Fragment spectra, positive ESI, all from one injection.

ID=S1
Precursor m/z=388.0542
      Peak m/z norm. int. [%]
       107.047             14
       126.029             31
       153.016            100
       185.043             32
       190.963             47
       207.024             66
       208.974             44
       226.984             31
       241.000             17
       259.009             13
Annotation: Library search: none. Formula candidates: C15H13F3N3O4S+, score 0.24. Precursor loses C5H7NO3 to 259.009. Retention time: 1.4 min.

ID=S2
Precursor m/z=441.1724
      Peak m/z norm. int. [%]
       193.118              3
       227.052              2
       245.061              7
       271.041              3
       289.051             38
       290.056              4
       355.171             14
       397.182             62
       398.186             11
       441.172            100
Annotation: Likely formula C19H30O10 ([M+Na]+, ion C19H30NaO10+). Retention time: 4.2 min.
Peaks: m/z 441.172 C19H30NaO10+ (precursor); m/z 397.182 C18H30NaO8+ (loss of CO2); m/z 193.118 C10H18NaO2+

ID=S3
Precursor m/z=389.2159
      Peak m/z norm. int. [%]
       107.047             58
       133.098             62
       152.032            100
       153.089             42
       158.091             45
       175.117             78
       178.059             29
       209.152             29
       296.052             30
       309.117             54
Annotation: Likely formula C19H32O8 ([M+H]+, ion C19H33O8+). A better scan would help confirm this. Retention time: 2.9 min.
Peaks: m/z 209.152 C13H21O2+; m/z 153.089 C9H13O2+; m/z 133.098 C10H13+; m/z 107.047 C7H7O+

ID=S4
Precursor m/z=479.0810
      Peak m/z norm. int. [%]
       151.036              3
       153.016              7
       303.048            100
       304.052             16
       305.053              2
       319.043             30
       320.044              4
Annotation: [M+H]+ of C21H18O13; a weak lead is Quercetin-3-O-glucuronide, O=C(O)C1OC(Oc2c(-c3ccc(O)c(O)c3)oc3cc(O)cc(O)c3c2=O)C(O)C(O)C1O or something close to it. Class: Flavonoids. Retention time: 3.6 min.
Peaks: m/z 319.043 C15H11O8+; m/z 303.048 C15H11O7+; m/z 153.016 C7H5O4+

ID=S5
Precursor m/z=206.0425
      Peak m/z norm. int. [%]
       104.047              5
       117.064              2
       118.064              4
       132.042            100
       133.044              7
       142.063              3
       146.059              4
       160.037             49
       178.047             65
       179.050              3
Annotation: Likely xanthurenic acid, O=C(O)c1cc(O)c2cccc(O)c2n1 (C10H7NO4, [M+H]+). Retention time: 1.1 min.
Chance of each structure for C10H7NO4 [M+H]+: 0.75 xanthurenic acid, O=C(O)c1cc(O)c2cccc(O)c2n1; 0.25 none of these
Peaks: m/z 178.047 C9H8NO3+ (loss of CO); m/z 160.037 C9H6NO2+ (loss of CH2O2); m/z 132.042 C8H6NO+ (loss of C2H2O3); m/z 118.064 C8H8N+ (loss of C2O4); m/z 104.047 C7H6N+

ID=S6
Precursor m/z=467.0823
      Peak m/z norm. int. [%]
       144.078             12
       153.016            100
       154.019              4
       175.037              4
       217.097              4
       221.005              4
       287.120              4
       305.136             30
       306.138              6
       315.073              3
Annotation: Likely formula C20H20O14 ([M+H-H2O]+, ion C20H19O13+). Retention time: 1.6 min.
Chance of each structure for C20H20O14 [M+H-H2O]+: 0.30 O=C(OCC1OC(OC(=O)c2cc(O)c(O)c(O)c2)C(O)C(O)C1O)c1cc(O)c(O)c(O)c1; 0.04 Hamamelitannin, O=C(OCC1OC(O)C(O)(COC(=O)c2cc(O)c(O)c(O)c2)C1O)c1cc(O)c(O)c(O)c1; 0.66 none of these
Peaks: m/z 153.016 C7H5O4+

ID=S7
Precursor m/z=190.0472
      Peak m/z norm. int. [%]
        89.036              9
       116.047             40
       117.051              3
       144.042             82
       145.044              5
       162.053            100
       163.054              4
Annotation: Likely Kynurenic acid, O=C(O)c1cc(=O)c2ccccc2[nH]1 (C10H7NO3, [M+H]+). Class: Quinolines and derivatives. Retention time: 1.3 min.
Chance of each structure for C10H7NO3 [M+H]+: 0.78 Kynurenic acid, O=C(O)c1cc(=O)c2ccccc2[nH]1; 0.05 8-hydroxy-2-quinolinecarboxylic acid, O=C(O)c1ccc2cccc(O)c2n1; 0.17 none of these
Peaks: m/z 162.053 C9H8NO2+ (loss of CO); m/z 144.042 C9H6NO+ (loss of CH2O2); m/z 116.047 C8H6N+ (loss of C2H2O3); m/z 89.036 C7H5+

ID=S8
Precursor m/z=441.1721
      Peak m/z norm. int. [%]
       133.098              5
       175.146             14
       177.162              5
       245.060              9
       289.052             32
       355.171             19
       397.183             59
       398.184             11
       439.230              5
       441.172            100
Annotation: Likely formula C19H30O10 ([M+Na]+, ion C19H30NaO10+). Retention time: 4.2 min.
Peaks: m/z 441.172 C19H30NaO10+ (precursor); m/z 397.183 C18H30NaO8+ (loss of CO2); m/z 245.060 C8H14NaO7+; m/z 177.162 C13H21+; m/z 175.146 C13H19+

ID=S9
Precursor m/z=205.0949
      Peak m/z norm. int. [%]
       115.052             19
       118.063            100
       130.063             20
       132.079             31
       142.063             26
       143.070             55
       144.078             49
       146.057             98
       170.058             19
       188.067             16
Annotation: Likely Tryptophan, NC(Cc1c[nH]c2ccccc12)C(=O)O (C11H12N2O2, [M+H]+). Class: Indoles and derivatives. Retention time: 0.9 min.
Chance of each structure for C11H12N2O2 [M+H]+: 0.72 Tryptophan, NC(Cc1c[nH]c2ccccc12)C(=O)O; 0.28 none of these
Peaks: m/z 188.067 C11H10NO2+ (loss of NH3); m/z 170.058 C11H8NO+ (loss of H2O + NH3); m/z 146.057 C9H8NO+ (loss of C2H5NO); m/z 144.078 C10H10N+ (loss of CH3NO2); m/z 142.063 C10H8N+ (loss of CH5NO2); m/z 132.079 C9H10N+ (*Cc1c[nH]c2ccccc12); m/z 130.063 C9H8N+ indolylmethyl (quinolinium); m/z 118.063 C8H8N+ (*c1c[nH]c2ccccc12); m/z 115.052 C9H7+ (loss of C2H6N2O2)

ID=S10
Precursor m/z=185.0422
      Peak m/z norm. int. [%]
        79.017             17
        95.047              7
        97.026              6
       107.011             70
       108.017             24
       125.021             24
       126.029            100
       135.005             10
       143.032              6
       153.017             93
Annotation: Tentatively Methylgallate, COC(=O)c1cc(O)c(O)c(O)c1 (C8H8O5, [M+H]+). Class: Benzene and substituted derivatives. Retention time: 1.4 min.
Chance of each structure for C8H8O5 [M+H]+: 0.64 Methylgallate, COC(=O)c1cc(O)c(O)c(O)c1; 0.36 none of these
Peaks: m/z 153.017 C7H5O4+ (loss of CH4O); m/z 143.032 C6H7O4+ (loss of C2H2O); m/z 125.021 C6H5O3+ (loss of C2H4O2); m/z 97.026 C5H5O2+ (loss of C3H4O3); m/z 95.047 C6H7O+ (loss of C2H2O4); m/z 79.017 C5H3O+

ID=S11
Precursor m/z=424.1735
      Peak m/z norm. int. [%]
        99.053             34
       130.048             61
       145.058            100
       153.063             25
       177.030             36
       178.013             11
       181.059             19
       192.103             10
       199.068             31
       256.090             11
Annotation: Likely formula C16H29N3O8S ([M+H]+, ion C16H30N3O8S+). Class: Carboxylic acids and derivatives. Retention time: 0.6 min.
Peaks: m/z 256.090 C10H14N3O5+; m/z 199.068 C8H11N2O4+; m/z 192.103 C8H18NO2S+; m/z 181.059 C8H9N2O3+; m/z 153.063 C7H9N2O2+; m/z 145.058 C5H9N2O3+; m/z 130.048 C5H8NO3+; m/z 99.053 C4H7N2O+

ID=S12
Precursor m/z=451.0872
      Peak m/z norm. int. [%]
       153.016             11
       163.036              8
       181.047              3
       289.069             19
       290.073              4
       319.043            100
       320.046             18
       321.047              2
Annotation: [M+H]+ of C20H18O12; a weak lead is Myricetin-3-O-xyloside, O=c1c(OC2OCC(O)C(O)C2O)c(-c2cc(O)c(O)c(O)c2)oc2cc(O)cc(O)c12 or something close to it. Class: Flavonoids. Retention time: 3.7 min.
Peaks: m/z 319.043 C15H11O8+; m/z 289.069 C15H13O6+; m/z 163.036 C9H7O3+; m/z 153.016 C7H5O4+

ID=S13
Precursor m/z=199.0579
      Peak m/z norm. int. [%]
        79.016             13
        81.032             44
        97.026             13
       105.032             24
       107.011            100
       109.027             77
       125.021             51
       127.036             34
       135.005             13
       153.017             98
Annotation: Likely Ethyl gallate, CCOC(=O)c1cc(O)c(O)c(O)c1 (C9H10O5, [M+H]+). Class: Benzene and substituted derivatives. Retention time: 3.3 min.
Chance of each structure for C9H10O5 [M+H]+: 0.89 Ethyl gallate, CCOC(=O)c1cc(O)c(O)c(O)c1; 0.11 none of these
Peaks: m/z 153.017 C7H5O4+ (loss of C2H6O); m/z 127.036 C6H7O3+ (*c1cc(O)c(O)c(O)c1); m/z 125.021 C6H5O3+ (*c1cc(O)c(O)c(O)c1); m/z 109.027 C6H5O2+ (loss of C3H6O3); m/z 105.032 C7H5O+ benzoyl; m/z 97.026 C5H5O2+; m/z 81.032 C5H5O+; m/z 79.016 C5H3O+

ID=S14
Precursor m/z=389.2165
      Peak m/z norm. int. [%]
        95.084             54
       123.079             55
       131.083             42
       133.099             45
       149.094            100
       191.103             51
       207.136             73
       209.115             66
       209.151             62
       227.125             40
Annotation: Likely formula C19H32O8 ([M+H]+, ion C19H33O8+). Class: Fatty Acyls. Retention time: 3.2 min.
Chance of each structure for C19H32O8 [M+H]+: 0.19 icariside B5, CC1=CC(=O)CC(C)(C)C1(O)CCC(C)OC1OC(CO)C(O)C(O)C1O; 0.13 9,13-Dihydroxy-4-megastigmen-3-one 9-glucoside, CC(CCC1C(CO)=CC(=O)CC1(C)C)OC1OC(CO)C(O)C(O)C1O; 0.07 CC(O)CCC1C(COC2OC(CO)C(O)C(O)C2O)=CC(=O)CC1(C)C; 0.05 CC1=CC(=O)CC(C)(C)C1C(O)CC(C)OC1OC(CO)C(O)C(O)C1O; 0.03 Dihydroroseoside, CC(C=CC1(O)C(C)CC(=O)CC1(C)C)OC1OC(CO)C(O)C(O)C1O; 0.53 none of these
Peaks: m/z 227.125 C12H19O4+; m/z 209.151 C13H21O2+; m/z 209.115 C12H17O3+; m/z 207.136 C13H19O2+; m/z 191.103 C12H15O2+; m/z 149.094 C10H13O+; m/z 133.099 C10H13+; m/z 131.083 C10H11+; m/z 123.079 C8H11O+; m/z 95.084 C7H11+

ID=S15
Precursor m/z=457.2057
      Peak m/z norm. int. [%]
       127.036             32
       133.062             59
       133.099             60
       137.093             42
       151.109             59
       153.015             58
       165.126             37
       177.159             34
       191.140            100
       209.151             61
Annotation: Likely formula C22H32O10 ([M+H]+, ion C22H33O10+). A better scan would help confirm this. Retention time: 4.2 min.
Chance of each structure for C22H32O10 [M+H]+: 0.14 CC1=CC(=O)CC(C)(C)C1C=CC(C)OC1OC(COC(=O)CC(=O)O)C(O)C(O)C1O (in silico); 0.86 none of these
Peaks: m/z 209.151 C13H21O2+; m/z 191.140 C13H19O+; m/z 165.126 C11H17O+; m/z 153.015 C7H5O4+; m/z 151.109 C10H15O+; m/z 137.093 C9H13O+; m/z 133.099 C10H13+; m/z 133.062 C9H9O+; m/z 127.036 C6H7O3+

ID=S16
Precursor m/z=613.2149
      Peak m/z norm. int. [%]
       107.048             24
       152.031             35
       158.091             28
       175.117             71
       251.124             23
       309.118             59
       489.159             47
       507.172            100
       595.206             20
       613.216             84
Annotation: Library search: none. Formula candidates: C34H33N2O9+, score 0.19. Retention time: 2.9 min.

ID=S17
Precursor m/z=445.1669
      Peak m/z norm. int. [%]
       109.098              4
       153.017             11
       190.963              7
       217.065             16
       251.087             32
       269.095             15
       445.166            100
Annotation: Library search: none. Formula candidates: C18H30NaO11+, score 0.19. Retention time: 2.4 min.

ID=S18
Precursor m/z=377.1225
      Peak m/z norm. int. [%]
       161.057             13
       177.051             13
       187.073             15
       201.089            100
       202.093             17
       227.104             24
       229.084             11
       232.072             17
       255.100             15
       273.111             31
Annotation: Likely formula C19H20O8 ([M+H]+, ion C19H21O8+). Retention time: 4.5 min.
Peaks: m/z 273.111 C16H17O4+; m/z 255.100 C16H15O3+; m/z 229.084 C14H13O3+; m/z 227.104 C15H15O2+; m/z 201.089 C13H13O2+; m/z 187.073 C12H11O2+; m/z 177.051 C10H9O3+; m/z 161.057 C10H9O2+

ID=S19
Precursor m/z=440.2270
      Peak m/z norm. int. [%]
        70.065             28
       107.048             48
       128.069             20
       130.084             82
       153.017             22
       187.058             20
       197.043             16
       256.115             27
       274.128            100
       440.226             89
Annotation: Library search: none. Formula candidates: C22H34NO8+, score 0.47. Fragments with one fitting formula: 70.065 C4H8N+. Possible markers: 70.065 (proline immonium). Retention time: 3.5 min.

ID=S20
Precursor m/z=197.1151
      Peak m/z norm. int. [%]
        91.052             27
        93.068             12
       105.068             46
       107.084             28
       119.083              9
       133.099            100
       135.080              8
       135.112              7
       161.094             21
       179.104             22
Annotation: Likely Loliolide, CC1(C)CC(O)CC2(C)OC(=O)C=C12 (C11H16O3, [M+H]+). Retention time: 3.5 min.
Chance of each structure for C11H16O3 [M+H]+: 0.88 Loliolide, CC1(C)CC(O)CC2(C)OC(=O)C=C12; 0.12 none of these
Peaks: m/z 179.104 C11H15O2+ (loss of H2O); m/z 161.094 C11H13O+ (loss of 2 H2O); m/z 135.080 C9H11O+ (loss of C2H6O2); m/z 133.099 C10H13+ (loss of CH2O2 + H2O); m/z 119.083 C9H11+ (loss of C2H6O3); m/z 107.084 C8H11+ (loss of C3H6O3); m/z 105.068 C8H9+ (loss of C3H8O3); m/z 93.068 C7H9+; m/z 91.052 C7H7+

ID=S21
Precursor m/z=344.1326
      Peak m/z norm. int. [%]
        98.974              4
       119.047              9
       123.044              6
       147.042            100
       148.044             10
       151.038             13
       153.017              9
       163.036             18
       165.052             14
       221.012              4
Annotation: [M+NH4]+ of C15H18O8; a weak lead is Coumaroyl Hexoside, O=C(C=Cc1ccc(O)cc1)OC1OC(CO)C(O)C(O)C1O or something close to it. Retention time: 2.0 min.
Chance of each structure for C15H18O8 [M+NH4]+: 0.55 Coumaroyl Hexoside, O=C(C=Cc1ccc(O)cc1)OC1OC(CO)C(O)C(O)C1O; 0.05 O=C(C=Cc1ccccc1O)OC1OC(CO)C(O)C(O)C1O; 0.04 O=C(C=Cc1ccc(O)cc1)OCC1OC(O)C(O)C(O)C1O; 0.04 O=C(O)C=Cc1ccc(OC2OC(CO)C(O)C(O)C2O)cc1; 0.32 none of these
Peaks: m/z 165.052 C9H9O3+; m/z 163.036 C9H7O3+; m/z 153.017 C7H5O4+; m/z 151.038 C8H7O3+; m/z 147.042 C9H7O2+; m/z 123.044 C7H7O2+; m/z 119.047 C8H7O+

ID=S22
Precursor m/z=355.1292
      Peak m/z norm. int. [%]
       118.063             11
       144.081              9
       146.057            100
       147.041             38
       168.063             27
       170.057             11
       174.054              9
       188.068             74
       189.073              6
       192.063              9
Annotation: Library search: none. Formula candidates: C19H19N2O5+, score 0.22. Retention time: 1.1 min.

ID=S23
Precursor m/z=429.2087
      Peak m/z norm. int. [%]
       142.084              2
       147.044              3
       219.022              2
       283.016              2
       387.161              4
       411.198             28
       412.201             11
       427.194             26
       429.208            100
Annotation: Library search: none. Formula candidates: C21H33O9+, score 0.89. The first would be C21H32O9 as [M+H]+. If C21H33O9+: peaks explained: 411.198 C21H31O8+, 387.161 C18H27O9+, 147.044 C9H7O2+. Precursor loses H2O to 411.198, C3H6 to 387.161. Retention time: 2.8 min.

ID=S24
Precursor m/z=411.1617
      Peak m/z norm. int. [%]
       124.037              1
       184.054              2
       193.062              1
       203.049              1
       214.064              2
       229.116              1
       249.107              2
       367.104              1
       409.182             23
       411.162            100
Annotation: Likely formula C18H28O9 ([M+Na]+, ion C18H28NaO9+). Retention time: 3.2 min.

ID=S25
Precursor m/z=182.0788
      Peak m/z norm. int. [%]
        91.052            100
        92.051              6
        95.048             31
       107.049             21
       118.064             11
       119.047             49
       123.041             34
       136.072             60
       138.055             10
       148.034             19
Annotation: Likely Tyrosine, NC(Cc1ccc(O)cc1)C(=O)O (C9H11NO3, [M+H]+). Class: Carboxylic acids and derivatives. Retention time: 0.4 min.
Chance of each structure for C9H11NO3 [M+H]+: 0.90 Tyrosine, NC(Cc1ccc(O)cc1)C(=O)O; 0.10 none of these
Peaks: m/z 136.072 C8H10NO+ tyrosine immonium; m/z 123.041 C7H7O2+ (loss of C2H5NO); m/z 119.047 C8H7O+ (loss of CH5NO2); m/z 118.064 C8H8N+ (loss of CH2O2 + H2O); m/z 107.049 C7H7O+ hydroxybenzyl; m/z 95.048 C6H7O+ (*c1ccc(O)cc1); m/z 91.052 C7H7+ benzyl/tropylium

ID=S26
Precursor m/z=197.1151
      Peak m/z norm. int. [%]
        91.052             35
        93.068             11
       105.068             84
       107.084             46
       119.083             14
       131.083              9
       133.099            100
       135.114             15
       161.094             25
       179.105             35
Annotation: Likely Loliolide, CC1(C)CC(O)CC2(C)OC(=O)C=C12 (C11H16O3, [M+H]+). Retention time: 3.7 min.
Chance of each structure for C11H16O3 [M+H]+: 0.88 Loliolide, CC1(C)CC(O)CC2(C)OC(=O)C=C12; 0.12 none of these
Peaks: m/z 179.105 C11H15O2+ (loss of H2O); m/z 161.094 C11H13O+ (loss of 2 H2O); m/z 135.114 C10H15+ (loss of CH2O3); m/z 133.099 C10H13+ (loss of CH2O2 + H2O); m/z 131.083 C10H11+ (loss of CH6O3); m/z 119.083 C9H11+ (loss of C2H6O3); m/z 107.084 C8H11+ (loss of C3H6O3); m/z 105.068 C8H9+ (loss of C3H8O3); m/z 93.068 C7H9+; m/z 91.052 C7H7+

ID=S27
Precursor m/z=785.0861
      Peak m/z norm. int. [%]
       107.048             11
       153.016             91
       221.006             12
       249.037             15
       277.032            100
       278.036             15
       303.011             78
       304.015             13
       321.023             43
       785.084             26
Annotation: Likely formula C34H24O22 ([M+H]+, ion C34H25O22+). Retention time: 3.6 min.
Peaks: m/z 277.032 C13H9O7+; m/z 249.037 C12H9O6+; m/z 153.016 C7H5O4+; m/z 107.048 C7H7O+

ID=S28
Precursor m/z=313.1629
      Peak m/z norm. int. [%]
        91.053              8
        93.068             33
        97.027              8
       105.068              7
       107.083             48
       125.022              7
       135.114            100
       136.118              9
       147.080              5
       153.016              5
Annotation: Best ion formula, uncertain: C16H25O6+. Retention time: 4.5 min.
Peaks: m/z 153.016 C7H5O4+; m/z 147.080 C10H11O+; m/z 135.114 C10H15+; m/z 125.022 C6H5O3+; m/z 107.083 C8H11+; m/z 105.068 C8H9+; m/z 97.027 C5H5O2+; m/z 93.068 C7H9+; m/z 91.053 C7H7+

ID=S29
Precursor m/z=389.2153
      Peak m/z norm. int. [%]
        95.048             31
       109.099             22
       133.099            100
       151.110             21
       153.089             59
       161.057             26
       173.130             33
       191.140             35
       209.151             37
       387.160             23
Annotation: Composition C19H33O8+; not identified further. A better scan would help confirm this. Retention time: 2.8 min.
Peaks: m/z 209.151 C13H21O2+; m/z 191.140 C13H19O+; m/z 173.130 C13H17+; m/z 161.057 C10H9O2+; m/z 153.089 C9H13O2+; m/z 151.110 C10H15O+; m/z 133.099 C10H13+; m/z 109.099 C8H13+; m/z 95.048 C6H7O+

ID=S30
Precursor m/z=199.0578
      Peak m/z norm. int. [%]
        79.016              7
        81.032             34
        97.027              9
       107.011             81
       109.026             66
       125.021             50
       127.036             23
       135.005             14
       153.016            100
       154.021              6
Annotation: Likely Ethyl gallate, CCOC(=O)c1cc(O)c(O)c(O)c1 (C9H10O5, [M+H]+). Class: Benzene and substituted derivatives. Retention time: 3.2 min.
Chance of each structure for C9H10O5 [M+H]+: 0.90 Ethyl gallate, CCOC(=O)c1cc(O)c(O)c(O)c1; 0.10 none of these
Peaks: m/z 153.016 C7H5O4+ (loss of C2H6O); m/z 127.036 C6H7O3+ (*c1cc(O)c(O)c(O)c1); m/z 125.021 C6H5O3+ (*c1cc(O)c(O)c(O)c1); m/z 109.026 C6H5O2+ (loss of C3H6O3); m/z 97.027 C5H5O2+; m/z 81.032 C5H5O+; m/z 79.016 C5H3O+

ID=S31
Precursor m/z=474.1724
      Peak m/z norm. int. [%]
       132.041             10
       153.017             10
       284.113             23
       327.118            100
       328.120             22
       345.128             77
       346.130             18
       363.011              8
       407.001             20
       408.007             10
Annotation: Tentatively Folinic acid, Nc1nc(=O)c2c([nH]1)NCC(CNc1ccc(C(=O)NC(CCC(=O)O)C(=O)O)cc1)N2C=O (C20H23N7O7, [M+H]+). Class: Carboxylic acids and derivatives. Retention time: 1.1 min.
Chance of each structure for C20H23N7O7 [M+H]+: 0.58 Folinic acid, Nc1nc(=O)c2c([nH]1)NCC(CNc1ccc(C(=O)NC(CCC(=O)O)C(=O)O)cc1)N2C=O; 0.17 10-Formyltetrahydrofolate, Nc1nc2c(c(=O)[nH]1)NC(CN(C=O)c1ccc(C(=O)NC(CCC(=O)O)C(=O)O)cc1)CN2; 0.25 none of these
Peaks: m/z 153.017 C7H5O4+

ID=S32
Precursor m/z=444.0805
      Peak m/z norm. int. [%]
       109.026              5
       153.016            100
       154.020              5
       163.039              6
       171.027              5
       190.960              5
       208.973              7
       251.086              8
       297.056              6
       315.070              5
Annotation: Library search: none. No confident formula. Retention time: 2.3 min.

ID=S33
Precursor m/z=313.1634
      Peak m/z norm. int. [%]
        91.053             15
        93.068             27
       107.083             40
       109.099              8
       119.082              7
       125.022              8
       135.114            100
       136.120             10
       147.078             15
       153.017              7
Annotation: Best ion formula, uncertain: C16H25O6+. Retention time: 4.5 min.
Peaks: m/z 153.017 C7H5O4+; m/z 147.078 C10H11O+; m/z 135.114 C10H15+; m/z 125.022 C6H5O3+; m/z 119.082 C9H11+; m/z 109.099 C8H13+; m/z 107.083 C8H11+; m/z 93.068 C7H9+; m/z 91.053 C7H7+

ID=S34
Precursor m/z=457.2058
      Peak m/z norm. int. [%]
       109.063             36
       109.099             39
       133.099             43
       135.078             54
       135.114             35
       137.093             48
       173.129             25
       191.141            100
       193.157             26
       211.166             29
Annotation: Best ion formula, uncertain: C22H33O10+. Retention time: 4.3 min.
Chance of each structure for C22H32O10 [M+H]+: 0.18 CC1=CC(=O)CC(C)(C)C1C=CC(C)OC1OC(COC(=O)CC(=O)O)C(O)C(O)C1O (in silico); 0.82 none of these
Peaks: m/z 211.166 C13H23O2+; m/z 193.157 C13H21O+; m/z 191.141 C13H19O+; m/z 173.129 C13H17+; m/z 137.093 C9H13O+; m/z 135.114 C10H15+; m/z 135.078 C9H11O+; m/z 133.099 C10H13+; m/z 109.099 C8H13+; m/z 109.063 C7H9O+

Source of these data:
Source given for the study: food metagenome
Acquired on: maXis
Material: Mediterranean Oregano Leaves
Method: dilution 1x
Title: GFOP - subsets - Qemistree
Keywords: food, global foodomics
Accession: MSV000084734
